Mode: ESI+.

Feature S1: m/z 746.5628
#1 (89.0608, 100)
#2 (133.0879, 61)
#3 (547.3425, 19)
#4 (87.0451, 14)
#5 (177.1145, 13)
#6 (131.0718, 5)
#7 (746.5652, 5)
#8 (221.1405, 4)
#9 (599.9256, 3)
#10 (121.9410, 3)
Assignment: Best ion formula, uncertain: C37H80NO13+. A better scan would help confirm this. Retention 9.7 min.

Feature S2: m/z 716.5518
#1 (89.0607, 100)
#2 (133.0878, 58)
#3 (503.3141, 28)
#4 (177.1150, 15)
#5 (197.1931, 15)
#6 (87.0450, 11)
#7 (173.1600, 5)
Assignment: Best ion formula, uncertain: C36H78NO12+. This spectrum alone may not be enough to confirm it. Retention 9.7 min.

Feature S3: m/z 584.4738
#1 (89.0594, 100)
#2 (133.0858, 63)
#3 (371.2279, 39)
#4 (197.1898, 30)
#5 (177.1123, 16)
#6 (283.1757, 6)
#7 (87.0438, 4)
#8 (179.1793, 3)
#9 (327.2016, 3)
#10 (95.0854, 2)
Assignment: Tentatively CCCCCCCCCCCCCCOCCOCCOCCOCCOCCOCCOCCOCCO or a related isomer (C30H62O9, [M+NH4]+). Class: Organooxygen compounds. Retention 9.7 min.
Peaks: 371.2279 = C16H35O9+; 283.1757 = C12H27O7+; 197.1898 = C13H25O+; 177.1123 = C8H17O4+; 133.0858 = C6H13O3+; 89.0594 = C4H9O2+
Ranked candidates for C30H62O9 [M+NH4]+: CCCCCCCCCCCCCCOCCOCCOCCOCCOCCOCCOCCOCCO, p=59%; none of these, p=41%

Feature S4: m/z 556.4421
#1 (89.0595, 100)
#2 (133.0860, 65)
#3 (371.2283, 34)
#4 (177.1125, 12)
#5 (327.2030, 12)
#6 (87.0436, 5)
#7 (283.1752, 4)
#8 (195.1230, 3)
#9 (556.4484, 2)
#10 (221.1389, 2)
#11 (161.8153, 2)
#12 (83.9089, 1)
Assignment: Likely Octaethylene glycol monododecyl ether, CCCCCCCCCCCCOCCOCCOCCOCCOCCOCCOCCOCCO or a close isomer (C28H58O9, [M+NH4]+). Class: Organooxygen compounds. Retention 9.7 min.
Peaks: 371.2283 = C16H35O9+ (loss of C12H27N); 177.1125 = C8H17O4+; 133.0860 = C6H13O3+; 89.0595 = C4H9O2+; 87.0436 = C4H7O2+
Ranked candidates for C28H58O9 [M+NH4]+: Octaethylene glycol monododecyl ether, CCCCCCCCCCCCOCCOCCOCCOCCOCCOCCOCCOCCO, p=71%; none of these, p=29%

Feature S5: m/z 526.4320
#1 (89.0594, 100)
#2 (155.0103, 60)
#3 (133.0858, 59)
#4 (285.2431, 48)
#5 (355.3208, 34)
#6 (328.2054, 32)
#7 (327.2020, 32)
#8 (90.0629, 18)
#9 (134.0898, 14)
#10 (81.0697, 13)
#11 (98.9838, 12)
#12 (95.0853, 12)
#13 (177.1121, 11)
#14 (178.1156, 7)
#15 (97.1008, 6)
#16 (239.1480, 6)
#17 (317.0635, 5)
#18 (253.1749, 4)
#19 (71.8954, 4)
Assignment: Ion C27H60NO8+, likely [M+NH4]+ of C27H56O8; structure open. Class: Organooxygen compounds. A better scan would help confirm this. Retention 9.7 min.
Peaks: 327.2020 = C14H31O8+ (loss of C13H29N); 239.1480 = C10H23O6+; 97.1008 = C7H13+; 95.0853 = C7H11+; 81.0697 = C6H9+
Ranked candidates for C27H56O8 [M+NH4]+: CCCCCCCCCCCCCOCCOCCOCCOCCOCCOCCOCCO, p=17%; CCCCCCCCCCCC(C)OCCOCCOCCOCCOCCOCCOCCO (in silico), p=9%; none of these, p=74%

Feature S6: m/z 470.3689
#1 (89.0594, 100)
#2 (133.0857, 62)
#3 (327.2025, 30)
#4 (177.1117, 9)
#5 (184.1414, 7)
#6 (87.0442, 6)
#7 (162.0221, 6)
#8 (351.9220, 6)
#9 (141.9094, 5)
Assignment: [M+NH4]+ of C23H48O8; best candidate, uncertain: CCCCCCCCCOCCOCCOCCOCCOCCOCCOCCO. Class: Organooxygen compounds. Retention 9.7 min.
Peaks: 177.1117 = C8H17O4+; 133.0857 = C6H13O3+; 89.0594 = C4H9O2+; 87.0442 = C4H7O2+
Ranked candidates for C23H48O8 [M+NH4]+: CCCCCCCCCOCCOCCOCCOCCOCCOCCOCCO, p=59%; none of these, p=41%

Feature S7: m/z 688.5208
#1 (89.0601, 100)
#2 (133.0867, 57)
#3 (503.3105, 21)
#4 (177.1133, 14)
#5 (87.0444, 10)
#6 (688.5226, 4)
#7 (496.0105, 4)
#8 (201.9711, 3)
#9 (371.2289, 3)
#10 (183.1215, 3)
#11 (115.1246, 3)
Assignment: Small ions: 89.0601 C4H9O2+, 87.0444 C4H7O2+. Formula: undetermined. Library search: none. Retention 9.7 min.

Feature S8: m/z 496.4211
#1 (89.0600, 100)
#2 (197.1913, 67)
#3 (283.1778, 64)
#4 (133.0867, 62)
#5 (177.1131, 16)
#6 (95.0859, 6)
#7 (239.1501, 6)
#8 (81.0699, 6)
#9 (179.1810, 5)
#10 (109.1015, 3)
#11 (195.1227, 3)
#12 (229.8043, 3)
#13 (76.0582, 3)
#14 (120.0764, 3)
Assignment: Small ions: 95.0859 C7H11+, 89.0600 C4H9O2+, 81.0699 C6H9+. Formula: undetermined. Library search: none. Retention 9.6 min.

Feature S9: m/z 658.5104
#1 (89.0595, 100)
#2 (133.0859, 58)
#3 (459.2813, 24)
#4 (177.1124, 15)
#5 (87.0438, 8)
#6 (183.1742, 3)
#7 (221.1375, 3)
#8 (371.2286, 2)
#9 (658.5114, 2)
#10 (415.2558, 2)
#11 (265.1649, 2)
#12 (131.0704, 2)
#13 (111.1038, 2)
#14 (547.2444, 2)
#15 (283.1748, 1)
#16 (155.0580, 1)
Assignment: Ion C33H72NO11+, likely [M+NH4]+ of C33H68O11; structure open. Class: Organooxygen compounds. Retention 9.7 min.
Peaks: 658.5114 = C33H72NO11+ (precursor); 177.1124 = C8H17O4+; 133.0859 = C6H13O3+; 89.0595 = C4H9O2+; 87.0438 = C4H7O2+
Ranked candidates for C33H68O11 [M+NH4]+: C13-Alcohol-10-ethoxylate, CCCCCCCCCCCCCOCCOCCOCCOCCOCCOCCOCCOCCOCCOCCO, p=23%; CCCCCCCCCCCC(C)OCCOCCOCCOCCOCCOCCOCCOCCOCCOCCO, p=20%; CC(C)CCCCCCCCCCOCCOCCOCCOCCOCCOCCOCCOCCOCCOCCO, p=5%; none of these, p=52%

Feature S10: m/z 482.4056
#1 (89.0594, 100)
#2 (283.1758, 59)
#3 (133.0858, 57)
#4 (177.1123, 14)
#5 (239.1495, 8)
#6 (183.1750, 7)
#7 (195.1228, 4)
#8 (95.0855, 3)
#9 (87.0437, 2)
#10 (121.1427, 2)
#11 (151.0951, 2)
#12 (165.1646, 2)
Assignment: Ion C25H56NO7+, likely [M+NH4]+ of C25H52O7; structure open. Class: Organooxygen compounds. Retention 9.6 min.
Peaks: 239.1495 = C10H23O6+; 195.1228 = C8H19O5+; 183.1750 = C12H23O+
Ranked candidates for C25H52O7 [M+NH4]+: CCCCCCCCCCCCCOCCOCCOCCOCCOCCOCCO, p=27%; CCCCCCCCCCCC(C)OCCOCCOCCOCCOCCOCCO (in silico), p=8%; none of these, p=65%

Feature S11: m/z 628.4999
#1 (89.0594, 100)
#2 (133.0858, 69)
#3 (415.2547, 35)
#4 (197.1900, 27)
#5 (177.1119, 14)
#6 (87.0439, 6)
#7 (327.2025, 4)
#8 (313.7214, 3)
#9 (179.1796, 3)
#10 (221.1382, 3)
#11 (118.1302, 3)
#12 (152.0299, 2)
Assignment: Tentatively CCCCCCCCCCCCCCOCCOCCOCCOCCOCCOCCOCCOCCOCCO or a related isomer (C32H66O10, [M+NH4]+). Class: Organooxygen compounds. Retention 9.6 min.
Peaks: 197.1900 = C13H25O+; 177.1119 = C8H17O4+; 133.0858 = C6H13O3+; 89.0594 = C4H9O2+; 87.0439 = C4H7O2+
Ranked candidates for C32H66O10 [M+NH4]+: CCCCCCCCCCCCCCOCCOCCOCCOCCOCCOCCOCCOCCOCCO, p=65%; none of these, p=35%

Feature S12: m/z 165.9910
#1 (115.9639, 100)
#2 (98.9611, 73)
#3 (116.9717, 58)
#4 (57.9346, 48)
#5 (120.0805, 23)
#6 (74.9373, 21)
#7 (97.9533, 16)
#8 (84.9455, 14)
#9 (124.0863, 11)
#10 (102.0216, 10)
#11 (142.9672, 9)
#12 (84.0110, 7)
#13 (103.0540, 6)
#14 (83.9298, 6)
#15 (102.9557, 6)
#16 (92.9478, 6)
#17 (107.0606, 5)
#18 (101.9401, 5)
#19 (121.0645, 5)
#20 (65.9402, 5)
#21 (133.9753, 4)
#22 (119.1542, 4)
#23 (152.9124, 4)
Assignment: Reads as inorganic or metal-containing ion. Retention 9.7 min.

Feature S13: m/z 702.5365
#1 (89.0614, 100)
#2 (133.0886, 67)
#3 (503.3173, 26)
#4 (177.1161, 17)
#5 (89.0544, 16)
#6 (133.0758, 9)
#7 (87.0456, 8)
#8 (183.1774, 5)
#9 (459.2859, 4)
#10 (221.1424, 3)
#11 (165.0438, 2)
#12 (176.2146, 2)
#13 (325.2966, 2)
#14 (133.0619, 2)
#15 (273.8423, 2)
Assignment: Best ion formula, uncertain: C35H76NO12+. Some main peaks are unassigned, so the spectrum may be mixed. Retention 9.7 min.

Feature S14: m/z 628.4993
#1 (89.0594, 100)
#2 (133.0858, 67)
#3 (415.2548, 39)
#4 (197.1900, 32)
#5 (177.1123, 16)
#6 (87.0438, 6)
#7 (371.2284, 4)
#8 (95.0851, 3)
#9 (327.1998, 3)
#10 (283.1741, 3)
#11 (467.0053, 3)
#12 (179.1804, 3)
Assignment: Tentatively CCCCCCCCCCCCCCOCCOCCOCCOCCOCCOCCOCCOCCOCCO or a related isomer (C32H66O10, [M+NH4]+). Class: Organooxygen compounds. Retention 9.7 min.
Peaks: 197.1900 = C13H25O+; 177.1123 = C8H17O4+; 133.0858 = C6H13O3+; 89.0594 = C4H9O2+; 87.0438 = C4H7O2+
Ranked candidates for C32H66O10 [M+NH4]+: CCCCCCCCCCCCCCOCCOCCOCCOCCOCCOCCOCCOCCOCCO, p=64%; none of these, p=36%

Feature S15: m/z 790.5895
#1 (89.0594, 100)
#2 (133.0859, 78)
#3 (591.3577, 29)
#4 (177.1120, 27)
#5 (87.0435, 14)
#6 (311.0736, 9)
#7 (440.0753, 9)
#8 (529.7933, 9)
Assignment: Ion C39H84NO14+, likely [M+NH4]+ of C39H80O14; structure open. Class: Organooxygen compounds. Retention 9.7 min.
Peaks: 591.3577 = C26H55O14+ (loss of C13H29N); 177.1120 = C8H17O4+; 133.0859 = C6H13O3+; 89.0594 = C4H9O2+; 87.0435 = C4H7O2+
Ranked candidates for C39H80O14 [M+NH4]+: CCCCCCCCCCCCCOCCOCCOCCOCCOCCOCCOCCOCCOCCOCCOCCOCCOCCO, p=30%; CCCCCCCCCCCC(C)OCCOCCOCCOCCOCCOCCOCCOCCOCCOCCOCCOCCOCCO (in silico), p=4%; CC(C)CCCCCCCCCCOCCOCCOCCOCCOCCOCCOCCOCCOCCOCCOCCOCCOCCO, p=4%; none of these, p=62%

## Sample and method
Source: Amycolatopsis japonicum
Mass spectrometer: Orbitrap ID-X
Preparation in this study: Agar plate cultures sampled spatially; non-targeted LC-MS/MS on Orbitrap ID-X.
Setting: agar plate
Genotype: EDDS gene deletion mutant
Project: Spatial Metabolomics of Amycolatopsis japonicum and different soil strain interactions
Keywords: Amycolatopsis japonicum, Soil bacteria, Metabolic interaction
